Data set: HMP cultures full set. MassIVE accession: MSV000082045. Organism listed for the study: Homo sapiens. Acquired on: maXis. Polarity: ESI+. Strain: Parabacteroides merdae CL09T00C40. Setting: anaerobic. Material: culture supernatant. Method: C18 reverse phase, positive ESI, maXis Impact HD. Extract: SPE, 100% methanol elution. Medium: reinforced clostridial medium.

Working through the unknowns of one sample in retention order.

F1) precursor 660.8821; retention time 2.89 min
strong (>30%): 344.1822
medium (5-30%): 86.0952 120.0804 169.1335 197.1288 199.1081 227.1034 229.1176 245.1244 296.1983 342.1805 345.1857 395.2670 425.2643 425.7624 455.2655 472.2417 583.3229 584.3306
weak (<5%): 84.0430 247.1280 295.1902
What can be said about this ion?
Fragments with one fitting formula: 120.0804 C8H10N+, 86.0952 C5H12N+.

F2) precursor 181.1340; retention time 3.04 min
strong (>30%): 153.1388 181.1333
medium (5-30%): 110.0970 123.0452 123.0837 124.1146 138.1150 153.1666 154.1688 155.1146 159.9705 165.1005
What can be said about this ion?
Precursor loses CO to 153.1388. Main product ions: 153.1388 C9H17N2+, 110.0970 C7H12N+. Likely formula C10H16N2O ([M+H]+, ion C10H17N2O+).
Structure candidates for C10H16N2O [M+H]+, most likely first: Smipine, O=CN1CCCCC1C1=NCCC1: 0.11; CC12CCCCCC1=NCC(=O)N2: 0.04; C=C1CCC2C(C1)NC(=O)CN2C: 0.03; none of these: 0.82

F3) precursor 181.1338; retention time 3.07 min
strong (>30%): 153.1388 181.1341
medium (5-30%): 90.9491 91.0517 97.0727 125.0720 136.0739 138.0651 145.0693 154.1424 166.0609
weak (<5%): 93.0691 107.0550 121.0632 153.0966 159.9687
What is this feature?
Precursor loses CO to 153.1388. Assigned ions: 153.1388 C9H17N2+, 125.0720 C6H9N2O+. Likely formula C10H16N2O ([M+H]+, ion C10H17N2O+).

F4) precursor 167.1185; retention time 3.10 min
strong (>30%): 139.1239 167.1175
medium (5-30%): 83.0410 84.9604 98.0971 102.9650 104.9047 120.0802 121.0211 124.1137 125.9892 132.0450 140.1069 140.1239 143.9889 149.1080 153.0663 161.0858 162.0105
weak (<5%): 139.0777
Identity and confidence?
Precursor loses H2O to 149.1080, HCN to 140.1069, CO to 139.1239, HNCO to 124.1137. Tentative composition C9H15N2O+. A better scan would help confirm this.

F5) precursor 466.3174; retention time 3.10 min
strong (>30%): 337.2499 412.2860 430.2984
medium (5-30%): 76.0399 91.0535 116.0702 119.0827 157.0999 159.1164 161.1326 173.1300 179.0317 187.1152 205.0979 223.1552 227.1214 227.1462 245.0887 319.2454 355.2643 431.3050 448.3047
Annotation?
Precursor loses H2O to 448.3047, 2 H2O to 430.2984, 3 H2O to 412.2860. Assigned ions: 412.2860 C26H38NO3+, 355.2643 C24H35O2+, 337.2499 C24H33O+. The ion is C26H44NO6+. Likely class: Steroids and steroid derivatives.

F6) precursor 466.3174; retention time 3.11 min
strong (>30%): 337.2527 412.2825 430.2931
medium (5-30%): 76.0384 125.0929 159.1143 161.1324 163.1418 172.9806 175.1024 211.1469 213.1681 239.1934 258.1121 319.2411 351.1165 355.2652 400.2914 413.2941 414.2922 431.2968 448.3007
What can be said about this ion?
Assigned ions: 430.2931 C26H40NO4+, 412.2825 C26H38NO3+, 355.2652 C24H35O2+, 337.2527 C24H33O+, 161.1324 C12H17+, 76.0384 C2H6NO2+. Likely formula C26H43NO6 ([M+H]+, ion C26H44NO6+).
Structure candidates for C26H43NO6 [M+H]+, most likely first: glycohyocholic acid, CC(CCC(=O)NCC(=O)O)C1CCC2C3C(O)C(O)C4CC(O)CCC4(C)C3CCC12C: 0.14; CC(CCC(=O)NCC(=O)O)C1CCC2C3(O)CCC4CC(O)CCC4(C)C3CC(O)C12C: 0.05; none of these: 0.81

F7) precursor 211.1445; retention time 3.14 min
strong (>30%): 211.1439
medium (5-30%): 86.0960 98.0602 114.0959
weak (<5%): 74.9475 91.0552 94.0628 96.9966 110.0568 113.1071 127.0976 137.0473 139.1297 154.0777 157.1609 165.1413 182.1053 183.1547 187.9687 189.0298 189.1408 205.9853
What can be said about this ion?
Peaks explained: 113.1071 C6H13N2+, 98.0602 C5H8NO+, 86.0960 C5H12N+. Likely formula C11H18N2O2 ([M+H]+, ion C11H19N2O2+).
Structure candidates for C11H18N2O2 [M+H]+, most likely first: Cyclo(proline-leucine), CC(C)CC1NC(=O)C2CCCN2C1=O: 0.21; CCCCC1NC(=O)C2CCCN2C1=O: 0.07; none of these: 0.72

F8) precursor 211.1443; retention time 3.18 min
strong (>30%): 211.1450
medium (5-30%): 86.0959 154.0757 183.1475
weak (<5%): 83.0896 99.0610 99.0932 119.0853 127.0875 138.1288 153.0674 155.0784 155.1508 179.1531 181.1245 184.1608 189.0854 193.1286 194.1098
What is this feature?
Peaks explained: 138.1288 C9H16N+, 119.0853 C9H11+, 86.0959 C5H12N+. Likely formula C11H18N2O2 ([M+H]+, ion C11H19N2O2+).

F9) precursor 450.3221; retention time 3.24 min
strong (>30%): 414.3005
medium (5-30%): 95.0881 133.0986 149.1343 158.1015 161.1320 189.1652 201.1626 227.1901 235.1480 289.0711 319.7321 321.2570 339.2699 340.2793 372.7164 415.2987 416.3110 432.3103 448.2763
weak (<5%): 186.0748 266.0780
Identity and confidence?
Precursor loses H2O to 432.3103, 2 H2O to 414.3005. Peaks explained: 432.3103 C26H42NO4+, 414.3005 C26H40NO3+, 339.2699 C24H35O+, 235.1480 C18H19+, 201.1626 C15H21+, 161.1320 C12H17+. Likely formula C26H43NO5 ([M+H]+, ion C26H44NO5+).
Structure candidates for C26H43NO5 [M+H]+, most likely first: glycodeoxycholic acid, CC(CCC(=O)NCC(=O)O)C1CCC2C3CCC4CC(O)CCC4(C)C3CC(O)C12C: 0.26; Glycohyodeoxycholic acid, CC(CCC(=O)NCC(=O)O)C1CCC2C3CC(O)C4CC(O)CCC4(C)C3CCC12C: 0.03; none of these: 0.71

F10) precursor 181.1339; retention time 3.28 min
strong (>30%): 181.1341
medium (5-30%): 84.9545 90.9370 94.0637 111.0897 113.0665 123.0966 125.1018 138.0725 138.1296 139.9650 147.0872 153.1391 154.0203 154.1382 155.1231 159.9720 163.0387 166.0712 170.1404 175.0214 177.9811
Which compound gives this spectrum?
Precursor loses CO to 153.1391. Tentative composition C10H17N2O+.

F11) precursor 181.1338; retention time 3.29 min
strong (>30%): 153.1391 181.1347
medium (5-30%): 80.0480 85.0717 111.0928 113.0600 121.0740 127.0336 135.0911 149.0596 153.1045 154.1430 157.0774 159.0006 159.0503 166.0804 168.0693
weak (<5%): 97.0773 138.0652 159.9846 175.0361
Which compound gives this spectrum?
Precursor loses CO to 153.1391, C2H6O to 135.0911. Main product ions: 153.1391 C9H17N2+, 111.0928 C6H11N2+. Likely formula C10H16N2O ([M+H]+, ion C10H17N2O+).

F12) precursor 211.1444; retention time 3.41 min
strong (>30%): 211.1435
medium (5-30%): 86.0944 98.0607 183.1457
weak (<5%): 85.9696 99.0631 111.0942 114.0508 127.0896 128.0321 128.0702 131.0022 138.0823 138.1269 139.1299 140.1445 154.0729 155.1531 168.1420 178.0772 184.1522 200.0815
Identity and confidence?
Assigned ions: 155.1531 C9H19N2+, 140.1445 C9H18N+, 128.0702 C6H10NO2+, 98.0607 C5H8NO+. The ion is C11H19N2O2+.

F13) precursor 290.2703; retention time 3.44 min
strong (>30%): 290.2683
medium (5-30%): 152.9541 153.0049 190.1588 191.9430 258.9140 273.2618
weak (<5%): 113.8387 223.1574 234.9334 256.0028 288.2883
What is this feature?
Tentative composition C16H36NO3+. A better scan would help confirm this.

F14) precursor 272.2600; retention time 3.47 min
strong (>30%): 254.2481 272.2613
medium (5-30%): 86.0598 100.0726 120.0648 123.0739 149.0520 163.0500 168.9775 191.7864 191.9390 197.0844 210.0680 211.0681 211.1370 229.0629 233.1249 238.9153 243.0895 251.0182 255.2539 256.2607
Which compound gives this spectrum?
Precursor loses H2O to 254.2481. The ion is C16H34NO2+. A better scan would help confirm this.
Structure candidates for C16H33NO2 [M+H]+, most likely first: 3-dehydrohexadecasphinganine, CCCCCCCCCCCCCC(=O)C(N)CO: 0.12; none of these: 0.88

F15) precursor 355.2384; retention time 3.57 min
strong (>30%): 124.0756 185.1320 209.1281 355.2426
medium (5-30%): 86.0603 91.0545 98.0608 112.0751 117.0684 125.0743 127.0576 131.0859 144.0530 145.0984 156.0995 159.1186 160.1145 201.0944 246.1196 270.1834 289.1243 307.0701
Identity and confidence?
Main product ions: 270.1834 C18H24NO+, 209.1281 C11H17N2O2+, 185.1320 C14H17+, 131.0859 C10H11+, 124.0756 C7H10NO+, 112.0751 C6H10NO+. Tentative composition C22H31N2O2+.

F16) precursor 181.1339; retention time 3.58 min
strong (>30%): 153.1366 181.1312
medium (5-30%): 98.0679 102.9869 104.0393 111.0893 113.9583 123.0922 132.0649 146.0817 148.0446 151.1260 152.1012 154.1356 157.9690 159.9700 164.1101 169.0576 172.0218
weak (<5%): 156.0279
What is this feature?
Fragments with one fitting formula: 123.0922 C7H11N2+.

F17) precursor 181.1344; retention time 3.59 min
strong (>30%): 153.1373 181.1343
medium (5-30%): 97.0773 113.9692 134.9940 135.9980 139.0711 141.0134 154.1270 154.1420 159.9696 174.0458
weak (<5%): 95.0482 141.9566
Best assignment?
Tentative composition C10H17N2O+. A better scan would help confirm this.

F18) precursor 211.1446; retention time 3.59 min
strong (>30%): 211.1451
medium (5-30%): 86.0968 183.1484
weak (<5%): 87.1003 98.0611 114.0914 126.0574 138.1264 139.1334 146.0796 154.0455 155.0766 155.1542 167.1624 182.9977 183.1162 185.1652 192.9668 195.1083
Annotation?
Peaks explained: 183.1484 C10H19N2O+, 155.1542 C9H19N2+, 114.0914 C6H12NO+, 86.0968 C5H12N+. Tentatively Cyclo(proline-leucine), CC(C)CC1NC(=O)C2CCCN2C1=O or a related isomer (C11H18N2O2, [M+H]+).
Structure candidates for C11H18N2O2 [M+H]+, most likely first: Cyclo(proline-leucine), CC(C)CC1NC(=O)C2CCCN2C1=O: 0.43; CCCCC1NC(=O)C2CCCN2C1=O: 0.09; none of these: 0.48

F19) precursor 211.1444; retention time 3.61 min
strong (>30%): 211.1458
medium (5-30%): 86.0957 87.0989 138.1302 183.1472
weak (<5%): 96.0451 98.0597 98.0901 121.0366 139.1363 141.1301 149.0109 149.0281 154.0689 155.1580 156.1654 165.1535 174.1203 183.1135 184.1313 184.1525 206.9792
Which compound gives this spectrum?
Precursor loses C2H4 to 183.1135. Fragments: 98.0597 C5H8NO+, 86.0957 C5H12N+. Likely formula C11H18N2O2 ([M+H]+, ion C11H19N2O2+).

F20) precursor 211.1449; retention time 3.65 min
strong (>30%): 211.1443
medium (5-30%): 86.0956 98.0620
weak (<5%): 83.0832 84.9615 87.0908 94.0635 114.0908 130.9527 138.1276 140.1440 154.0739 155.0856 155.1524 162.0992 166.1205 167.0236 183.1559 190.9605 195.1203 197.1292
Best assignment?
Main product ions: 138.1276 C9H16N+, 86.0956 C5H12N+. Tentative composition C11H19N2O2+.

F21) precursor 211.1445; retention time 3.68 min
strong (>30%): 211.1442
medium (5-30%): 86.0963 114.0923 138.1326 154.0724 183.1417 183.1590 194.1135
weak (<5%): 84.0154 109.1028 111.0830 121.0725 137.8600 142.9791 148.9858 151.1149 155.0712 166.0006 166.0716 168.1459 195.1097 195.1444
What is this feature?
Fragment formulas: 114.0923 C6H12NO+, 86.0963 C5H12N+. Likely formula C11H18N2O2 ([M+H]+, ion C11H19N2O2+).

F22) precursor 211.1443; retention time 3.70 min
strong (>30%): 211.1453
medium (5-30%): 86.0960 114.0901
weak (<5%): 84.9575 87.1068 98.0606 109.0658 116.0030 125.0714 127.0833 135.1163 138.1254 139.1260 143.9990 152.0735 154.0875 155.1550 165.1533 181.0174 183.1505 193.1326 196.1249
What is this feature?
Precursor loses H2O to 193.1326, CO to 183.1505. Fragment formulas: 114.0901 C6H12NO+, 86.0960 C5H12N+. Likely formula C11H18N2O2 ([M+H]+, ion C11H19N2O2+).
Structure candidates for C11H18N2O2 [M+H]+, most likely first: CCCCC1NC(=O)C2CCCN2C1=O: 0.10; Cyclo(proline-leucine), CC(C)CC1NC(=O)C2CCCN2C1=O: 0.08; none of these: 0.82
